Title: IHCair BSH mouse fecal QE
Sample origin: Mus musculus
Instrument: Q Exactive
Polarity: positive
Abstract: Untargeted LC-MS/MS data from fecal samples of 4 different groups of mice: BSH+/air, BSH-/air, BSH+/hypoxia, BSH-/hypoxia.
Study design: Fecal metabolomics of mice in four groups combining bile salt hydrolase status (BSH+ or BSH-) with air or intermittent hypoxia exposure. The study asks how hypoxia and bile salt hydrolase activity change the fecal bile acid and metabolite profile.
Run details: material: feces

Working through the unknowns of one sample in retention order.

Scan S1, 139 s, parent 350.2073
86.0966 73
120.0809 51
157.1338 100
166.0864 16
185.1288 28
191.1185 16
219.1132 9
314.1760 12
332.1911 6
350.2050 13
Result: [M+H]+ of C18H27N3O4; a weak lead is Ala-Phe-Ile, CCC(C)C(NC(=O)C(Cc1ccccc1)NC(=O)C(C)N)C(=O)O or something close to it.
Fragment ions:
  86.0966: C5H12N+
  120.0809: C8H10N+
  157.1338: C8H17N2O+
  166.0864: C9H12NO2+
  185.1288: C9H17N2O2+
  191.1185: C11H15N2O+
  219.1132: C12H15N2O2+
  350.2050: precursor
Possible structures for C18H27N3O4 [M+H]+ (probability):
  Ala-Phe-Leu, CC(C)CC(NC(=O)C(Cc1ccccc1)NC(=O)C(C)N)C(=O)O 0.16
  Ala-Phe-Ile, CCC(C)C(NC(=O)C(Cc1ccccc1)NC(=O)C(C)N)C(=O)O 0.12
  none of these 0.72

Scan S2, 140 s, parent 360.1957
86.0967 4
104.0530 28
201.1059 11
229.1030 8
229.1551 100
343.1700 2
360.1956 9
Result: [M+H]+ of C16H29N3O4S; a weak lead is Met-Pro-Ile, CCC(C)C(NC(=O)C1CCCN1C(=O)C(N)CCSC)C(=O)O or something close to it.
Fragment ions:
  86.0967: C5H12N+
  104.0530: C4H10NS+
  201.1059: C9H17N2OS+
  229.1551: C11H21N2O3+
  360.1956: precursor
Possible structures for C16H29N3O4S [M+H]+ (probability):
  Met-Pro-Ile, CCC(C)C(NC(=O)C1CCCN1C(=O)C(N)CCSC)C(=O)O 0.22
  Met-Pro-Leu, CSCCC(N)C(=O)N1CCCC1C(=O)NC(CC(C)C)C(=O)O 0.17
  none of these 0.61

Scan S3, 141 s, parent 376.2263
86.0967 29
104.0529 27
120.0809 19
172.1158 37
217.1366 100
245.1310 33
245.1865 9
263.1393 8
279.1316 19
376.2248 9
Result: Ion C17H34N3O4S+, likely [M+H]+ of C17H33N3O4S; structure open. This scan alone may not settle the call.
Fragment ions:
  86.0967: C5H12N+
  104.0529: C4H10NS+
  120.0809: C8H10N+
  172.1158: C9H18NS+
  217.1366: C10H21N2OS+
  245.1310: C11H21N2O2S+
  245.1865: C12H25N2O3+
  376.2248: precursor

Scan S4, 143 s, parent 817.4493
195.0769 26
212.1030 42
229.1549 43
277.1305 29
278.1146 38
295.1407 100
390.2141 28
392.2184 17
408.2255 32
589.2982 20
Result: Tentative composition C39H61N8O11+.
Fragment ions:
  195.0769: C9H11N2O3+
  212.1030: C9H14N3O3+
  229.1549: C11H21N2O3+
  277.1305: C13H17N4O3+
  589.2982: C28H41N6O8+

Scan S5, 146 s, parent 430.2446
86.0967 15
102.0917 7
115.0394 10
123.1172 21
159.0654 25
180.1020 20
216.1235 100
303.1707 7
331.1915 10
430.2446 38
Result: Likely COC(=O)CCC(=O)OCCN1C(C)(C)CC(OC(=O)CCC(=O)OC)CC1(C)C (C21H35NO8, [M+H]+).
Fragment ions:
  86.0967: C5H12N+
  102.0917: C5H12NO+
  115.0394: C5H7O3+ (piece *C(=O)CCC(=O)OC)
  123.1172: C9H15+
  159.0654: C7H11O4+ (piece *CCOC(=O)CCC(=O)OC)
  180.1020: C10H14NO2+
  216.1235: C10H18NO4+
  331.1915: C20H27O4+
  430.2446: precursor
Possible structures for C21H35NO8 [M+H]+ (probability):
  COC(=O)CCC(=O)OCCN1C(C)(C)CC(OC(=O)CCC(=O)OC)CC1(C)C 0.74
  none of these 0.26

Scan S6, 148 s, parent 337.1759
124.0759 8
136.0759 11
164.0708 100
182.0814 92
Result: Candidate ion formulas, none certain: C17H25N2O5+ (100% of fragment height). Top candidate: [M+H]+ of C17H24N2O5. If C17H25N2O5+: main product ions: 182.0814 C9H12NO3+, 164.0708 C9H10NO2+, 136.0759 C8H10NO+, 124.0759 C7H10NO+.

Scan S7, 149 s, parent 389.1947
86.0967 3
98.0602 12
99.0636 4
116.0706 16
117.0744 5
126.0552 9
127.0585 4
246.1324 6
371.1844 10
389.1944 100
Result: Precursor loses H2O to 371.1844. Fragments with one fitting formula: 126.0552 C6H8NO2+, 116.0706 C5H10NO2+, 98.0602 C5H8NO+, 86.0967 C5H12N+.

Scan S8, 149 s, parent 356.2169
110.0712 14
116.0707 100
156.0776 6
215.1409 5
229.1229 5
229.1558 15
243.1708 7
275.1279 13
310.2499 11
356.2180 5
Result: Tentative composition C17H30N3O5+. This ion alone may not settle the call.
Fragment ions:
  110.0712: C5H8N3+
  116.0707: C5H10NO2+
  156.0776: C6H10N3O2+
  229.1229: C15H17O2+
  229.1558: C11H21N2O3+
  243.1708: C12H23N2O3+
  356.2180: precursor

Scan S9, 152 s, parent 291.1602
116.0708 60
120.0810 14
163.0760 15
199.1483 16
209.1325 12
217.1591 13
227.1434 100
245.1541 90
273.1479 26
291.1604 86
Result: Precursor loses CH2O2 to 245.1541, CH2O2 + H2O to 227.1434, C2H2O3 to 217.1591. Fragments with one fitting formula: 120.0810 C8H10N+, 116.0708 C5H10NO2+.

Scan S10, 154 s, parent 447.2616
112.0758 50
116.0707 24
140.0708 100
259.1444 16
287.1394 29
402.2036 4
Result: Candidate ion formulas, none certain: C23H35N4O5+ (97% of fragment height). Fragments with one fitting formula: 140.0708 C7H10NO2+, 116.0707 C5H10NO2+, 112.0758 C6H10NO+.

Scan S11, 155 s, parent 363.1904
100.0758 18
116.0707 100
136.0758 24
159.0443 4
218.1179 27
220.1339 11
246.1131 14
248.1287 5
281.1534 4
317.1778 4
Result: Tentative composition C19H27N2O5+. Likely class: Carboxylic acids and derivatives.
Fragment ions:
  100.0758: C5H10NO+
  116.0707: C5H10NO2+
  136.0758: C8H10NO+
  218.1179: C13H16NO2+
  220.1339: C13H18NO2+
  246.1131: C14H16NO3+
  248.1287: C14H18NO3+

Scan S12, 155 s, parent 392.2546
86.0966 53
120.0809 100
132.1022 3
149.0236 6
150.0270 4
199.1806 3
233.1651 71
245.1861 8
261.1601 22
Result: [M+H]+ of C21H33N3O4; a weak lead is Phe-Leu-Ile, CCC(C)C(NC(=O)C(CC(C)C)NC(=O)C(N)Cc1ccccc1)C(=O)O or something close to it. Likely class: Polypeptides.
Fragment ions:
  86.0966: C5H12N+
  120.0809: C8H10N+
  149.0236: C8H5O3+
  233.1651: C14H21N2O+
  245.1861: C12H25N2O3+
  261.1601: C15H21N2O2+

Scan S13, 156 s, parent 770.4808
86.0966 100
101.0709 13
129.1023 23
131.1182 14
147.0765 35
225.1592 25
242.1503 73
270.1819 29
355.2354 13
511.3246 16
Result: Fragments with one fitting formula: 147.0765 C5H11N2O3+, 131.1182 C6H15N2O+, 129.1023 C6H13N2O+, 101.0709 C4H9N2O+, 86.0966 C5H12N+.

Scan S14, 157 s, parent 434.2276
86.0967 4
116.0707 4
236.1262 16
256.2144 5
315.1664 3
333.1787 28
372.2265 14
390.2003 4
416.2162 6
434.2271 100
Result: Candidate ion formulas, none certain: C18H38NNaO7P+ (91% of fragment height). Top candidate: [M+Na]+ of C18H38NO7P. If C18H38NNaO7P+: assigned ions: 416.2162 C18H36NNaO6P+, 390.2003 C16H34NNaO6P+, 372.2265 C17H36NNaO4P+, 116.0707 C5H10NO2+, 86.0967 C5H12N+. Precursor loses H2O to 416.2162.

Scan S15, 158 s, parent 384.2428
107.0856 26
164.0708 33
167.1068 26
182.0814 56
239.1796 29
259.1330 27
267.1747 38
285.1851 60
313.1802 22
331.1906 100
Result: Reads as calcium adduct ion (CaC17H36N4O3+).

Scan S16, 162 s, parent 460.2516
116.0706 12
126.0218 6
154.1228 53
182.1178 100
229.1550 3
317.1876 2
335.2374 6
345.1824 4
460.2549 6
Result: Fragments with one fitting formula: 154.1228 C9H16NO+, 116.0706 C5H10NO2+.

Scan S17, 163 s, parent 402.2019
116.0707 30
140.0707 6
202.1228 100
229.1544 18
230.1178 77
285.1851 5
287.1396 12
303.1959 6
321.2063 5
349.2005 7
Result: Ion C21H28N3O5+, likely [M+H]+ of C21H27N3O5; structure open. Likely class: Polypeptides. This scan alone may not settle the call.
Fragment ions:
  116.0707: C5H10NO2+
  140.0707: C7H10NO2+
  202.1228: C13H16NO+
  229.1544: C11H21N2O3+
  230.1178: C14H16NO2+
  285.1851: C19H25O2+
  287.1396: C16H19N2O3+
  303.1959: C19H27O3+
Possible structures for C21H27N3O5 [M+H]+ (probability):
  CC(=O)N1CCCC1C(=O)NC(Cc1ccccc1)C(=O)N1CCCC1C(=O)O (in silico) 0.16
  none of these 0.84

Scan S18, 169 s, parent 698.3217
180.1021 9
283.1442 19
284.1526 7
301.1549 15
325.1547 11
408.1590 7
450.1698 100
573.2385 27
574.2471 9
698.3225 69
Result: Ion C35H48N5O8S+, likely [M+H]+ of C35H47N5O8S; structure open.
Fragment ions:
  180.1021: C10H14NO2+
  284.1526: C11H26NO5S+
  408.1590: C19H26N3O5S+
  450.1698: C21H28N3O6S+
  573.2385: C28H37N4O7S+
  698.3225: precursor
Possible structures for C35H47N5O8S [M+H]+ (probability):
  C=CC1=C(C)C(Cc2[nH]c(Cc3[nH]c(CC4NC(=O)C(CC)=C4C)c(C)c3CCC(=O)O)c(CCC(=O)NCCS(=O)(=O)O)c2C)NC1=O (in silico) 0.15
  none of these 0.85

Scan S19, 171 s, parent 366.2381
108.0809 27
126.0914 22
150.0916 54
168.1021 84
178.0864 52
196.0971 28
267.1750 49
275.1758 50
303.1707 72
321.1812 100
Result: Candidate ion formulas, none certain: C19H32N3O4+ (88% of fragment height). Precursor loses C2H7N to 321.1812, C3H9NO2 to 275.1758. Fragments with one fitting formula: 150.0916 C9H12NO+, 126.0914 C7H12NO+, 108.0809 C7H10N+.

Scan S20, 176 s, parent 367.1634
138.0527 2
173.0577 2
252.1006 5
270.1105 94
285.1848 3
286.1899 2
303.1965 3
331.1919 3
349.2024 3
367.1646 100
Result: Ion C19H24N2NaO4+, likely [M+Na]+ of C19H24N2O4; structure open.
Fragment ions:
  252.1006: C14H15NNaO2+
  270.1105: C14H17NNaO3+
  367.1646: precursor
Possible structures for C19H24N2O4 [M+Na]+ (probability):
  O=C(O)C1CCCN1C(=O)C1CCCN1C(=O)CCc1ccccc1 (in silico) 0.12
  none of these 0.88

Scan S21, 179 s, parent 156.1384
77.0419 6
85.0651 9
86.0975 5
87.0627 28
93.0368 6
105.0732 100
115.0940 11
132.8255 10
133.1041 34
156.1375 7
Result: The ion is C9H18NO+. May be an in-source fragment. Some main peaks are unassigned, so the spectrum may be mixed.

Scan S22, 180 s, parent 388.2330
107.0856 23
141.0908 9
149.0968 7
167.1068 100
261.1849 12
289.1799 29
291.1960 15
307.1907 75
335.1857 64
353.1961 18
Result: Ion C19H34NO7+, likely [M+NH4]+ of C19H30O7; structure open. This scan alone may not settle the call.
Fragment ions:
  107.0856: C8H11+
  141.0908: C8H13O2+
  149.0968: C10H13O+
  167.1068: C10H15O2+
  261.1849: C17H25O2+
  289.1799: C18H25O3+
  291.1960: C18H27O3+
  307.1907: C18H27O4+
  335.1857: C19H27O5+
  353.1961: C19H29O6+

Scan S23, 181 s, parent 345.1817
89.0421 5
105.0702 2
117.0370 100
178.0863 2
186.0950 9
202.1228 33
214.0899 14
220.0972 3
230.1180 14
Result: Tentative composition C19H25N2O4+. This ion alone may not settle the call. Some main peaks are unassigned, so the spectrum may be mixed.

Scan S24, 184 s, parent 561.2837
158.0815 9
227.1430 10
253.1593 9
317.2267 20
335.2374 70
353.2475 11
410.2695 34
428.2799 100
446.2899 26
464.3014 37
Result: Ion C26H45N2O9S+, likely [M+NH4]+ of C26H41NO9S; structure open. Likely class: Steroids and steroid derivatives.
Fragment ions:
  158.0815: C7H12NO3+
  227.1430: C16H19O+
  464.3014: C26H42NO6+
Possible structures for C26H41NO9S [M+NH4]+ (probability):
  CC(CCC(=O)NCC(=O)O)C1CCC2C3C(=O)CC4CC(OS(=O)(=O)O)CCC4(C)C3CC(O)C12C (in silico) 0.10
  CC(CCC(=O)NCC(=O)O)C1CCC2C3C(=O)CC4CC(O)CCC4(C)C3CC(OS(=O)(=O)O)C12C (in silico) 0.03
  none of these 0.87

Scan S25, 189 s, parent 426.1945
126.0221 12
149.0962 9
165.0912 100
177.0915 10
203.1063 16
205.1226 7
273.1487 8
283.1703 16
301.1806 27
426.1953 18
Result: Ion C21H32NO6S+, likely [M+H]+ of C21H31NO6S; structure open.
Fragment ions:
  126.0221: C2H8NO3S+
  149.0962: C10H13O+
  165.0912: C10H13O2+
  177.0915: C11H13O2+
  203.1063: C13H15O2+
  205.1226: C13H17O2+
  273.1487: C17H21O3+
  283.1703: C19H23O2+
  301.1806: C19H25O3+
  426.1953: precursor

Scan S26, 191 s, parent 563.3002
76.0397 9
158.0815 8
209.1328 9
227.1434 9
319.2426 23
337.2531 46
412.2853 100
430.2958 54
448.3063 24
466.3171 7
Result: The ion is C26H47N2O9S+.

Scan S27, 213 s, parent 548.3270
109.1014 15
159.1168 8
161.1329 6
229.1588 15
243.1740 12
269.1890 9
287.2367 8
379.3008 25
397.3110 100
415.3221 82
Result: Ion C27H50NO8S+, likely [M+NH4]+ of C27H46O8S; structure open.

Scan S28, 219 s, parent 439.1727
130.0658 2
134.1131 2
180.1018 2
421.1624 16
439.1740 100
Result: Tentative composition C23H28NaO7+. This scan alone may not settle the call.
Fragment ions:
  421.1624: C23H26NaO6+
  439.1740: precursor

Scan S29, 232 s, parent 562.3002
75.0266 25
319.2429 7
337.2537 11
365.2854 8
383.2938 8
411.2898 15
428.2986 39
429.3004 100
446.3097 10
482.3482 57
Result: Candidate ion formulas, none certain: C25H49NNaO9S+ (100% of fragment height).

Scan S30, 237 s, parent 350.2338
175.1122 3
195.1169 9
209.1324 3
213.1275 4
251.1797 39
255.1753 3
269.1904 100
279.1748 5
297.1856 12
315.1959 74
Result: [M+NH4]+ of C20H28O4; a weak lead is CC(C)(O)c1ccc2c(c1)C(O)CC1C(C)(C(=O)O)CCCC21C or something close to it.
Fragment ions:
  251.1797: C19H23+
  269.1904: C19H25O+
  279.1748: C20H23O+
  297.1856: C20H25O2+
  315.1959: C20H27O3+
Possible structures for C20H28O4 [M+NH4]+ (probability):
  CC(C)(O)c1ccc2c(c1)C(O)CC1C(C)(C(=O)O)CCCC21C 0.27
  CC(CO)c1ccc2c(c1)C(O)CC1C(C)(C(=O)O)CCCC21C 0.12
  1beta,7beta-Dihydroxydehydroabietic acid, CC(C)c1ccc2c(c1)C(O)CC1C(C)(C(=O)O)CCC(O)C21C 0.05
  CC(C)(O)c1ccc2c(c1)CCC1C(C)(C(=O)O)CCC(O)C21C 0.03
  CC(O)(CO)c1ccc2c(c1)CCC1C(C)(C(=O)O)CCCC21C 0.03
  none of these 0.50

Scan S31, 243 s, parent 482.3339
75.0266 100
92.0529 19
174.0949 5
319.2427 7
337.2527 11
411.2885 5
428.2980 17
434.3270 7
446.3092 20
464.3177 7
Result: Tentatively CSCCNC(=O)CCC(C)C1CCC2C3C(O)C(O)C4CC(O)CCC4(C)C3CCC12C (C27H47NO4S, [M+H]+). Likely class: Steroids and steroid derivatives.
Fragment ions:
  75.0266: C3H7S+
  92.0529: C3H10NS+
  174.0949: C8H16NOS+
  319.2427: C24H31+
  337.2527: C24H33O+
  428.2980: C27H42NOS+
  434.3270: C26H44NO4+
  446.3092: C27H44NO2S+
  464.3177: C27H46NO3S+
Possible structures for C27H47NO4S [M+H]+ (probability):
  CSCCNC(=O)CCC(C)C1CCC2C3C(O)C(O)C4CC(O)CCC4(C)C3CCC12C 0.57
  CSCCNC(=O)CCC(C)C1CCC2C3C(O)CC4CC(O)CCC4(C)C3CC(O)C12C 0.17
  none of these 0.26

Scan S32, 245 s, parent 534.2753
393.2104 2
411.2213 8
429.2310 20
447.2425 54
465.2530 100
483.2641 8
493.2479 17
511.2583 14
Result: Candidate ion formulas, none certain: C25H44NO9S+ (81% of fragment height).

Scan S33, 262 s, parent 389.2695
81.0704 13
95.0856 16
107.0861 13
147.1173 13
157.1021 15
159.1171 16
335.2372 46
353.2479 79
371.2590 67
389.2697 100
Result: Likely CC(CCC(=O)O)C1CCC2C3C(O)C(O)C4CC(O)CCC4(C)C3CC(O)C12C or a close isomer (C24H40O6, [M+H-2H2O]+). Likely class: Steroids and steroid derivatives. This scan alone may not settle the call.
Fragment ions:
  81.0704: C6H9+
  95.0856: C7H11+
  107.0861: C8H11+
  147.1173: C11H15+
  157.1021: C12H13+
  159.1171: C12H15+
  335.2372: C24H31O+
  353.2479: C24H33O2+
  371.2590: C24H35O3+
  389.2697: precursor
Possible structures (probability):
  3beta,7alpha,12alpha-Trihydroxychol-5-en-24-oic Acid, CC(CCC(=O)O)C1CCC2C3C(O)C=C4CC(O)CCC4(C)C3CC(O)C12C as [M+H-H2O]+ 0.09
  CC(CCC(=O)O)C1CCC2C3C(O)C(O)C4CC(O)CCC4(C)C3CC(O)C12C as [M+H-2H2O]+ 0.04
  CC(CCC(=O)O)C1CCC2C3C(=O)C(O)C4CC(O)CCC4(C)C3CCC12C as [M+H-H2O]+ 0.03
  none of these 0.84

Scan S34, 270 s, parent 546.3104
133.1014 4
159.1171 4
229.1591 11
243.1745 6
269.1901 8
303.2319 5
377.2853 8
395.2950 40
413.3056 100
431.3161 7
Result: Tentative composition C27H48NO8S+.
